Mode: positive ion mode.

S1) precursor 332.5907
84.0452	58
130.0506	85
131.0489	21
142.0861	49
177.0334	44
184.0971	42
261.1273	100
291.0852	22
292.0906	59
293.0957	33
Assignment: Fragments with one fitting formula: 130.0506 C5H8NO3+, 84.0452 C4H6NO+. Commonly read as 84.0452 (glutamate or glutamine fragment), though other structures fit. Elutes at 45 s.

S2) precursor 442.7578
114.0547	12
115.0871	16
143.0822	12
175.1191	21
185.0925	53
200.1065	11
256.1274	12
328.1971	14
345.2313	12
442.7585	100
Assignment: Fragments with one fitting formula: 143.0822 C6H11N2O2+, 115.0871 C5H11N2O+, 114.0547 C5H8NO2+. Elutes at 148 s.

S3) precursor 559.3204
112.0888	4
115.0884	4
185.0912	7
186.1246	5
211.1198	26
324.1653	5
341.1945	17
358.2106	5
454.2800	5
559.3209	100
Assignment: Ion C23H43N8O8+, likely [M+H]+ of C23H42N8O8; structure open. (p = 0.73). Elutes at 141 s.
Peaks: 186.1246: C8H16N3O2+; 358.2106: C15H28N5O5+; 454.2800: C20H36N7O5+; 559.3209: precursor

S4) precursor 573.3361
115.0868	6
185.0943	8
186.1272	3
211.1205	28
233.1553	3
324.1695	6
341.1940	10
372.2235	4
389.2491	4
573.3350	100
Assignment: Ion C24H45N8O8+, likely [M+H]+ of C24H44N8O8; structure open. (p = 0.73). Elutes at 171 s.
Peaks: 115.0868: C5H11N2O+; 211.1205: C9H15N4O2+; 233.1553: C15H21O2+; 389.2491: C11H33N8O7+; 573.3350: precursor

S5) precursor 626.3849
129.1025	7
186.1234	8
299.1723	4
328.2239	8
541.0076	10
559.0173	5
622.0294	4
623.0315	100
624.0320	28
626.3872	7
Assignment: Ion C29H52N7O8+, likely [M+H]+ of C29H51N7O8; structure open. Some main peaks are unassigned, so the spectrum may be mixed. Elutes at 185 s.

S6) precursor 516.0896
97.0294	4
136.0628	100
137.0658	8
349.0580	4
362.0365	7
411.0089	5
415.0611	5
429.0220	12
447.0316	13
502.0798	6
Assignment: Ion C14H24N5O12P2+, likely [M+H]+ of C14H23N5O12P2; structure open. (p = 0.76). Elutes at 47 s.
Possible structures for C14H23N5O12P2 [M+H]+ (probability): CC(O)C(O)COP(=O)(O)OP(=O)(O)OCC1OC(n2cnc3c(N)ncnc32)C(O)C1O 50%; not listed 50%
Peaks: 136.0628: C5H6N5+; 429.0220: C10H15N4O11P2+; 447.0316: C10H17N4O12P2+

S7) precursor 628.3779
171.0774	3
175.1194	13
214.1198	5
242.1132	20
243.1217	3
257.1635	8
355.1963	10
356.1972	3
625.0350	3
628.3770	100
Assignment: Ion C27H50N9O8+, likely [M+H]+ of C27H49N9O8; structure open. (p = 0.79). Elutes at 182 s.
Peaks: 171.0774: C7H11N2O3+; 175.1194: C6H15N4O2+; 214.1198: C9H16N3O3+; 243.1217: C8H15N6O3+; 355.1963: C11H27N6O7+; 628.3770: precursor

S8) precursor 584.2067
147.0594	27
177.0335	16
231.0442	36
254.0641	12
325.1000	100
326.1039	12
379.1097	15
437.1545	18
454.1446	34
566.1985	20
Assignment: Tentative composition C21H38N5O10S2+. (p = 0.52). Elutes at 108 s.
Peaks: 147.0594: C5H11N2OS+; 454.1446: C15H28N5O7S2+; 566.1985: C21H36N5O9S2+

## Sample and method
Sample origin: Mus musculus
Instrument: impact
This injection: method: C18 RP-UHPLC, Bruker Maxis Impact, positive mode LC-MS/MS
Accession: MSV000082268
